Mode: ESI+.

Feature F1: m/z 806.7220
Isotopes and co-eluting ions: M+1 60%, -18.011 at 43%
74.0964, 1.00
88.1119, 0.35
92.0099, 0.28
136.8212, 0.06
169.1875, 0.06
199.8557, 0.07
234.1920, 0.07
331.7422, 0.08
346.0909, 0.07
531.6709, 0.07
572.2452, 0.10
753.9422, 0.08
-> Composition C50H96NO6+; not identified further. This scan alone may not settle the call. Confidence 0.91. Observed at 23.1 min. CE 30.

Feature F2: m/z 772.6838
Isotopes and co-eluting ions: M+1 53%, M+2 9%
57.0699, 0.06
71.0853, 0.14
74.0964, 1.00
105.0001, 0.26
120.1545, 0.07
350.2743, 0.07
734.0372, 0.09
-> Fragments with one fitting formula: 74.0964 C4H12N+, 71.0853 C5H11+, 57.0699 C4H9+. Observed at 23.1 min. CE 30.

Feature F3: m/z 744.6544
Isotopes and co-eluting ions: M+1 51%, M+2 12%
57.0700, 0.31 [C4H9+]
71.0854, 0.45 [C5H11+]
73.0278, 0.21 [C3H5O2+]
83.0850, 0.17 [C6H11+]
85.1011, 0.27 [C6H13+]
92.0120, 0.43
97.1006, 0.13 [C7H13+]
105.0002, 1.00 [C3H5O2S+]
649.1715, 0.14
711.2589, 0.19
-> Best ion formula, uncertain: C44H90NO5S+. Confidence 0.78. Observed at 23.2 min. CE 30.

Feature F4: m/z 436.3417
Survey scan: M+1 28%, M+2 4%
57.0700, 0.08 [C4H9+]
71.0854, 0.15 [C5H11+]
92.0118, 0.04
149.0231, 1.00 [C8H5O3+]
167.0337, 0.17 [C8H7O4+]
-> Ion C26H46NO4+, likely [M+NH4]+ of C26H42O4; structure open. Confidence 0.93. Observed at 23.2 min. CE 30.
Structure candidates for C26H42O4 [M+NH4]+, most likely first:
- 0.11 Dinonyl phthalate, CCCCCCCCCOC(=O)c1ccccc1C(=O)OCCCCCCCCC
- 0.05 Octyl decyl phthalate, CCCCCCCCCCOC(=O)c1ccccc1C(=O)OCCCCCCCC
- 0.04 1-O-heptyl 2-O-undecyl benzene-1,2-dicarboxylate, CCCCCCCCCCCOC(=O)c1ccccc1C(=O)OCCCCCCC
- 0.03 bis(2-ethylheptyl) benzene-1,2-dicarboxylate, CCCCCC(CC)COC(=O)c1ccccc1C(=O)OCC(CC)CCCCC
- 0.77 none of these

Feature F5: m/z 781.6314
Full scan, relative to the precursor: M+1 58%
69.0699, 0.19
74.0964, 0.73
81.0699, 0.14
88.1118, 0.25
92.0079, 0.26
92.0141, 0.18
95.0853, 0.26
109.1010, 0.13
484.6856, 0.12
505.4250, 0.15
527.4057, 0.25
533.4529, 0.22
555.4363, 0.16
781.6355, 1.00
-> Fragments with one fitting formula: 109.1010 C8H13+, 95.0853 C7H11+, 88.1118 C5H14N+, 81.0699 C6H9+, 74.0964 C4H12N+, 69.0699 C5H9+. Observed at 23.2 min. CE 30.

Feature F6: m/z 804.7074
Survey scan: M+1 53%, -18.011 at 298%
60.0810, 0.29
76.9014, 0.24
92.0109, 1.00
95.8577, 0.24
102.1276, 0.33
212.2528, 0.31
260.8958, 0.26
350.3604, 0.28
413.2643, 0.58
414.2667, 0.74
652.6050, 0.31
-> Best ion formula, uncertain: C50H94NO6+. This scan alone may not settle the call. Observed at 23.2 min. CE 30.

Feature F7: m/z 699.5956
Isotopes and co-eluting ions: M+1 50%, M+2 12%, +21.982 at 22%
57.0700, 0.40 [C4H9+]
69.0698, 0.08 [C5H9+]
71.0854, 0.40 [C5H11+]
73.0284, 0.18 [C3H5O2+]
77.0054, 0.07 [C2H5OS+]
83.0856, 0.08 [C6H11+]
85.1011, 0.28 [C6H13+]
89.0054, 0.05 [C3H5OS+]
92.0095, 0.06
95.0853, 0.07 [C7H11+]
97.1012, 0.10 [C7H13+]
105.0001, 1.00 [C3H5O2S+]
111.1165, 0.06 [C8H15+]
123.0105, 0.06 [C3H7O3S+]
-> Ion C42H83O5S+, likely [M+H]+ of C42H82O5S; structure open. Confidence 0.71. Observed at 23.2 min. CE 30.
Structure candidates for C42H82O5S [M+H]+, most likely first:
- 0.26 octadecyl 3-(3-octadecoxy-3-oxopropyl)sulfinylpropanoate, CCCCCCCCCCCCCCCCCCOC(=O)CCS(=O)CCC(=O)OCCCCCCCCCCCCCCCCCC
- 0.74 none of these

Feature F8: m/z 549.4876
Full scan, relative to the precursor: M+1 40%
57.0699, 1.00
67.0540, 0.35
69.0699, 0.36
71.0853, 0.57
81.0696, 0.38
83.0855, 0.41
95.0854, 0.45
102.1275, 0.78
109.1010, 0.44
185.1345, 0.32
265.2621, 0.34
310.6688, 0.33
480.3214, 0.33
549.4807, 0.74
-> Fragments with one fitting formula: 109.1010 C8H13+, 102.1275 C6H16N+, 95.0854 C7H11+, 83.0855 C6H11+, 81.0696 C6H9+, 71.0853 C5H11+, 69.0699 C5H9+, 67.0540 C5H7+, 57.0699 C4H9+. Ranked ion formulas (unconfirmed): C36H61N4+, score 0.16. Observed at 23.2 min. CE 30.

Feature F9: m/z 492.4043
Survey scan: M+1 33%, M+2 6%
85.1011, 0.05 [C6H13+]
102.1276, 1.00
-> Best ion formula, uncertain: C30H54NO4+. Confidence 0.81. Observed at 23.2 min. CE 30.

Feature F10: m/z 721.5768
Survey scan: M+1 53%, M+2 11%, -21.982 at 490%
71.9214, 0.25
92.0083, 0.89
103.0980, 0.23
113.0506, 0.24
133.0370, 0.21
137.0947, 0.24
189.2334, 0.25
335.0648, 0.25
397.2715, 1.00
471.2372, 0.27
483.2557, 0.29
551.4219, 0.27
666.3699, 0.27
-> Best ion formula, uncertain: C42H82NaO5S+. This ion alone may not settle the call. Observed at 23.2 min. CE 30.

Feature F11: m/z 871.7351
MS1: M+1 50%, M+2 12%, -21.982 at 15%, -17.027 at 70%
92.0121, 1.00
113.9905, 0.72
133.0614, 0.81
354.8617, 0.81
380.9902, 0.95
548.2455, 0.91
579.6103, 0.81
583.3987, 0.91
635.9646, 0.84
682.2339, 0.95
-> Composition C53H100NaO7+; not identified further. This ion alone may not settle the call. Much of the strong signal is not assigned to this ion. Observed at 23.2 min. CE 30.

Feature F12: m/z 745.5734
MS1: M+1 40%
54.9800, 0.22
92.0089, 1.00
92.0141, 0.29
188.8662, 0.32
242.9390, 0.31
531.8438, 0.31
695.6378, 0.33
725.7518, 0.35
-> Composition C44H82KO6+; not identified further. This ion alone may not settle the call. Much of the strong signal is not assigned to this ion. Observed at 23.2 min. CE 30.

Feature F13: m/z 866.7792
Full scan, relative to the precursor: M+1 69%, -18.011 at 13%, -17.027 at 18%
69.0698, 0.60 [C5H9+]
71.0853, 0.40 [C5H11+]
83.0852, 0.71 [C6H11+]
92.0071, 0.67
92.0121, 0.43
95.0853, 0.42 [C7H11+]
97.1015, 0.73 [C7H13+]
109.1011, 0.39 [C8H13+]
121.1012, 0.75 [C9H13+]
123.1166, 0.38 [C9H15+]
363.4218, 0.41
549.4864, 0.77 [C35H65O4+]
575.4991, 0.94
577.5186, 1.00 [C37H69O4+]
-> Composition C53H104NO7+; not identified further. This scan alone may not settle the call. Confidence 0.97. Observed at 23.3 min. CE 30.

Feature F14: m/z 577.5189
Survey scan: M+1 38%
57.0699, 0.87 [C4H9+]
69.0698, 1.00 [C5H9+]
71.0855, 0.58 [C5H11+]
81.0696, 0.92 [C6H9+]
85.1006, 0.65 [C6H13+]
88.8809, 0.44
95.0857, 0.65 [C7H11+]
109.1010, 0.61 [C8H13+]
219.1203, 0.44
279.9922, 0.44
305.2208, 0.46
356.7992, 0.42
380.6619, 0.44
508.9039, 0.45
-> Best ion formula, uncertain: C37H69O4+. Observed at 23.3 min. CE 30.

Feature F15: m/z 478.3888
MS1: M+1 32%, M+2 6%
88.1119, 1.00 [C5H14N+]
-> Best ion formula, uncertain: C29H52NO4+. Confidence 0.81. Observed at 23.3 min. CE 30.

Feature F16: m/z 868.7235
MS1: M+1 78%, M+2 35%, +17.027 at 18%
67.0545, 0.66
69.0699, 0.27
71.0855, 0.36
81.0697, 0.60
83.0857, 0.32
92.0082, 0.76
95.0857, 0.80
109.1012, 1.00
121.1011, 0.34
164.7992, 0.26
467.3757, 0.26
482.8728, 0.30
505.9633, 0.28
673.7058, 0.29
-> Fragments with one fitting formula: 121.1011 C9H13+, 109.1012 C8H13+, 95.0857 C7H11+, 83.0857 C6H11+, 81.0697 C6H9+, 71.0855 C5H11+, 69.0699 C5H9+, 67.0545 C5H7+. Observed at 23.3 min. CE 30.

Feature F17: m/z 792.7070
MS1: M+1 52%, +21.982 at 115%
60.0808, 1.00
69.0693, 0.19 [C5H9+]
92.0072, 0.30
92.0119, 0.58
102.1282, 0.21
111.0874, 0.19
167.0181, 0.20
271.7249, 0.24
438.4359, 0.21
467.1241, 0.23
782.3651, 0.25
-> Best ion formula, uncertain: C49H94NO6+. Confidence 0.87. Observed at 23.3 min. CE 30.

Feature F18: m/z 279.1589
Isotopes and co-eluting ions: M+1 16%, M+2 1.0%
57.0700, 0.06 [C4H9+]
71.0854, 0.06 [C5H11+]
149.0230, 1.00 [C8H5O3+ (C8H18O lost)]
167.0337, 0.04
-> Tentatively MEHP, CCCCC(CC)COC(=O)c1ccccc1C(=O)O (C16H22O4, [M+H]+). Likely class: Benzene and substituted derivatives. Confidence 0.67. Observed at 23.3 min. CE 30.
Structure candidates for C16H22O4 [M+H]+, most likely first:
- 0.67 MEHP, CCCCC(CC)COC(=O)c1ccccc1C(=O)O
- 0.04 Octyl hydrogen phthalate, CCCCCCCCOC(=O)c1ccccc1C(=O)O
- 0.29 none of these

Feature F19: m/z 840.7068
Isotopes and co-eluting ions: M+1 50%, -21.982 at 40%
67.0542, 0.36 [C5H7+]
69.0697, 0.47 [C5H9+]
79.0543, 0.37 [C6H7+]
81.0696, 0.71 [C6H9+]
83.0852, 0.52 [C6H11+]
92.0091, 0.46
95.0854, 0.88 [C7H11+]
107.0856, 0.35 [C8H11+]
121.1005, 0.38 [C9H13+]
123.1167, 0.40 [C9H15+]
311.2560, 0.56
549.4865, 1.00 [C35H65O4+]
551.5016, 1.00 [C35H67O4+]
569.4556, 0.37 [C37H61O4+]
-> Best ion formula, uncertain: C53H94NO6+. Confidence 0.79. Observed at 23.3 min. CE 30.

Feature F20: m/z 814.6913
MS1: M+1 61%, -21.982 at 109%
67.0542, 0.34 [C5H7+]
69.0698, 0.71 [C5H9+]
81.0697, 0.87 [C6H9+]
83.0853, 0.35 [C6H11+]
92.0108, 1.00
93.0695, 0.46 [C7H9+]
95.0854, 0.97 [C7H11+]
109.1011, 0.35 [C8H13+]
121.1011, 0.58 [C9H13+]
135.1168, 0.59 [C10H15+]
149.1326, 0.34 [C11H17+]
311.2583, 0.52 [C19H35O3+]
543.4377, 0.70
547.4706, 1.00 [C35H63O4+]
-> Best ion formula, uncertain: C51H92NO6+. Observed at 23.4 min. CE 30.

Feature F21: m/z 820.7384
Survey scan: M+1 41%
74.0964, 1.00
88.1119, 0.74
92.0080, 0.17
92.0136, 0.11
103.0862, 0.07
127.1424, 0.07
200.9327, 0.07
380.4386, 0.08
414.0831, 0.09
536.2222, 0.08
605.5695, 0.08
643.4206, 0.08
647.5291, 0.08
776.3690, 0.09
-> Best ion formula, uncertain: C51H98NO6+. This scan alone may not settle the call. Confidence 0.78. Observed at 23.4 min. CE 30.

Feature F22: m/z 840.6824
69.0698, 0.47 [C5H9+]
71.0853, 0.33 [C5H11+]
81.0697, 0.69 [C6H9+]
85.1011, 0.34 [C6H13+]
95.0853, 1.00 [C7H11+]
105.0689, 0.32 [C8H9+]
109.1010, 0.51 [C8H13+]
119.0850, 0.38 [C9H11+]
121.1007, 0.49 [C9H13+]
232.8392, 0.34
519.4401, 0.47 [C33H59O4+]
549.4797, 0.32
551.5070, 0.39
569.4550, 0.40
-> Likely the lipid PE 44:1 (C49H96NO8P, [M+H-H2O]+). Confidence 0.76. The spectrum may be mixed. Observed at 23.4 min. CE 30.

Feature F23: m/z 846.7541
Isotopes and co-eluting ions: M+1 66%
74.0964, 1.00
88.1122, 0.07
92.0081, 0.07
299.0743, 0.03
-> Best ion formula, uncertain: C53H100NO6+. Confidence 0.82. Observed at 23.4 min. CE 30.

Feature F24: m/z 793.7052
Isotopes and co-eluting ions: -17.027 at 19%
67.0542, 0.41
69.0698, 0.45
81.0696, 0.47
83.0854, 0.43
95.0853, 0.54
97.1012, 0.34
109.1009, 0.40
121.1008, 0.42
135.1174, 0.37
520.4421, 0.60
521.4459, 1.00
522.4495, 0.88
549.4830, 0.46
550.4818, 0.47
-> Fragments with one fitting formula: 121.1008 C9H13+, 109.1009 C8H13+, 97.1012 C7H13+, 95.0853 C7H11+, 83.0854 C6H11+, 81.0696 C6H9+, 69.0698 C5H9+, 67.0542 C5H7+. Observed at 23.5 min. CE 30.

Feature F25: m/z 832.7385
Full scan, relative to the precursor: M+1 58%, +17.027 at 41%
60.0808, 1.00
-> Best ion formula, uncertain: C52H98NO6+. Confidence 0.71. Observed at 23.5 min. CE 30.

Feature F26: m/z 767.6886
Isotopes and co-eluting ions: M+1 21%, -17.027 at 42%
57.0699, 0.38 [C4H9+]
67.0541, 0.57 [C5H7+]
81.0696, 0.56 [C6H9+]
83.0856, 0.51 [C6H11+]
92.0108, 0.96
95.0854, 0.79 [C7H11+]
96.0886, 0.51
109.1010, 0.44 [C8H13+]
121.1011, 0.49 [C9H13+]
136.1201, 0.38
494.4273, 0.63
495.4296, 1.00
496.4355, 0.59 [C30H58NO4+]
523.4609, 0.50
-> Best ion formula, uncertain: C46H91N2O6+. This ion alone may not settle the call. Confidence 0.66. Observed at 23.5 min. CE 30.

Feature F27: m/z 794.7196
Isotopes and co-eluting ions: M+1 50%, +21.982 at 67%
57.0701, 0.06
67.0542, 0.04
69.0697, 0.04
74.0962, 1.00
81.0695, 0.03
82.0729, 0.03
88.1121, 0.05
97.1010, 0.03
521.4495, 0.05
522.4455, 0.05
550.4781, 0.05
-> Fragments with one fitting formula: 74.0962 C4H12N+, 57.0701 C4H9+. Observed at 23.5 min. CE 30.

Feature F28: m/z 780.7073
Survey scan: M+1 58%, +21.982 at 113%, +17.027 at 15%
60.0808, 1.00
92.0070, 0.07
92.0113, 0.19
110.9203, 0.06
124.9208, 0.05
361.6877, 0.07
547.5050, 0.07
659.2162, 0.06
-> Best ion formula, uncertain: C48H94NO6+. This scan alone may not settle the call. Confidence 0.82. Observed at 23.5 min. CE 30.

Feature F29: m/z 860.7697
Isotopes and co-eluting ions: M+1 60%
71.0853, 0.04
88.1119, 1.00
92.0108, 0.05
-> Best ion formula, uncertain: C54H102NO6+. Confidence 0.80. Observed at 23.5 min. CE 30.

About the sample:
Source: Mus musculus
Instrument: Thermo Q Exactive Orbitrap
Treatment: branched-chain fatty acid mix (iso-FA 16:0, iso-FA 17:0, anteiso-FA 17:0)
Dose: 100 uM
Genotype: wild type
Material: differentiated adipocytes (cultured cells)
Strain: 3T3-L1
Time: 96 h
Data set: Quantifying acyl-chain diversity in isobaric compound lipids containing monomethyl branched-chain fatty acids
